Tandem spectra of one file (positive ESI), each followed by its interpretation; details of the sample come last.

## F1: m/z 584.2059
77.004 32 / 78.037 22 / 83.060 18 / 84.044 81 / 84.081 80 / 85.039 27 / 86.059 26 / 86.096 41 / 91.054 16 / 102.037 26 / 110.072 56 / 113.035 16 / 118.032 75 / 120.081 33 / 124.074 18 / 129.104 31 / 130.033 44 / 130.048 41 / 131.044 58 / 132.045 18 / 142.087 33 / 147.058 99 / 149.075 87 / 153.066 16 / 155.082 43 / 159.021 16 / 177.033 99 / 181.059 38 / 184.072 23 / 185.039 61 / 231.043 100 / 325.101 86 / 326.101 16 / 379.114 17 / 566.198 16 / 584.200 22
Likely formula C21H37N5O10S2 ([M+H]+, ion C21H38N5O10S2+). This scan alone may not settle the call. Estimated probability 0.80. Retention 134 s.
Peak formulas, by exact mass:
  78.037 C2H8NS+
  83.060 C4H7N2+
  84.044 C4H6NO+
  84.081 C5H10N+
  85.039 C3H5N2O+
  86.096 C5H12N+
  91.054 C7H7+
  102.037 C4H8NS+
  110.072 C5H8N3+
  113.035 C4H5N2O2+
  118.032 C4H8NOS+
  120.081 C8H10N+
  130.033 C5H8NOS+
  131.044 C4H7N2O3+
  142.087 C7H12NO2+
  147.058 C5H11N2OS+
  149.075 C5H13N2OS+
  153.066 C7H9N2O2+
  155.082 C7H11N2O2+
  184.072 C7H10N3O3+
  566.198 C21H36N5O9S2+ loss of H2O
  584.200 C21H38N5O10S2+ (precursor)
Structure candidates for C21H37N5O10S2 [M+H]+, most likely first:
  CC(C)(CO)C(O)C(=O)NCCC(=O)NCCSSCC(NC(=O)CCC(N)C(=O)O)C(=O)NCC(=O)O (in silico) (0.16)
  not listed (0.84)

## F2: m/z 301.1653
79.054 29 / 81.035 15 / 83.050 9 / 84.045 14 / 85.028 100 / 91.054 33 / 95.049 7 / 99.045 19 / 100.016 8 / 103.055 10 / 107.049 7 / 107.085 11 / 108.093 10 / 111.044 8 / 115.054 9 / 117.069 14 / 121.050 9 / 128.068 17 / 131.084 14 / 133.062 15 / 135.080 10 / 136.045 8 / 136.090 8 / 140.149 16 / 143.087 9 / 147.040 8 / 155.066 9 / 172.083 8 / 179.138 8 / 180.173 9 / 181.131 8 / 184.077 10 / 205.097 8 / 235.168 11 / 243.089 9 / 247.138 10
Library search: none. Ranked ion formulas (unconfirmed): C16H21N4O2+ (78% of fragment height). Fragments with one fitting formula: 115.054 C9H7+, 103.055 C8H7+, 99.045 C5H7O2+, 85.028 C4H5O2+, 84.045 C4H6NO+. Retention 147 s.

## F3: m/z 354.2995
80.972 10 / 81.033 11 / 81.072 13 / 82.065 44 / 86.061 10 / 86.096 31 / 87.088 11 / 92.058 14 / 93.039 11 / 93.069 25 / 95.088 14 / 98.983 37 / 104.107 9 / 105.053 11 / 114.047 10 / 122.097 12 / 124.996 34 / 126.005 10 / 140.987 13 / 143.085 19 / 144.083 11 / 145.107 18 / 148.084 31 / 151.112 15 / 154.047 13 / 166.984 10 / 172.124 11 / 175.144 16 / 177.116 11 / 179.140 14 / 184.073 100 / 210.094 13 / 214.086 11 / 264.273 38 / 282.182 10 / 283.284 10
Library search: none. No formula scored well. Fragments with one fitting formula: 122.097 C8H12N+, 105.053 C4H9O3+, 104.107 C5H14NO+, 86.096 C5H12N+, 86.061 C4H8NO+, 82.065 C5H8N+. Retention 279 s.

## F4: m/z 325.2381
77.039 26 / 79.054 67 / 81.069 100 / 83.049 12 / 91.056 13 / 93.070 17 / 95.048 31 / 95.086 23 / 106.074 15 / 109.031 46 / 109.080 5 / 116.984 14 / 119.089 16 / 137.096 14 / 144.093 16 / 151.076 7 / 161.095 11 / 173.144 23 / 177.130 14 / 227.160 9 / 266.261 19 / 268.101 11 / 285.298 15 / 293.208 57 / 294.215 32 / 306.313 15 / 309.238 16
Tentative composition C19H33O4+. This spectrum alone may not be enough to confirm it. Estimated probability 0.54. Retention 286 s.
Peak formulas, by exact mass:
  77.039 C6H5+
  79.054 C6H7+
  81.069 C6H9+
  83.049 C5H7O+
  93.070 C7H9+
  95.048 C6H7O+
  95.086 C7H11+
  137.096 C9H13O+
  151.076 C9H11O2+
  161.095 C11H13O+
  293.208 C18H29O3+ loss of CH4O

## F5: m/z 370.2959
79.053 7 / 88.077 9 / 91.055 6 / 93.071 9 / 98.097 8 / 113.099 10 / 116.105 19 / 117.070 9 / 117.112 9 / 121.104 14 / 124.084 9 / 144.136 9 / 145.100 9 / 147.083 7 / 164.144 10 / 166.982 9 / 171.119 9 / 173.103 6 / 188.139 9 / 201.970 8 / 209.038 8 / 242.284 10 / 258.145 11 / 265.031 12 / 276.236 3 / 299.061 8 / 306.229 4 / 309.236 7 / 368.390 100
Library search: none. No formula scored well. Fragments with one fitting formula: 164.144 C11H18N+, 117.112 C4H13N4+, 98.097 C6H12N+, 93.071 C7H9+, 91.055 C7H7+, 88.077 C4H10NO+. Retention 286 s.

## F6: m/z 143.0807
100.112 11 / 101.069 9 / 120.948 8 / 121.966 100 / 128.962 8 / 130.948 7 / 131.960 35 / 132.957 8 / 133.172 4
Reads as inorganic or metal-containing ion. Estimated probability 0.80. Retention 366 s.

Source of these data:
Organism: Mus musculus
Mass spectrometer: maXis
Run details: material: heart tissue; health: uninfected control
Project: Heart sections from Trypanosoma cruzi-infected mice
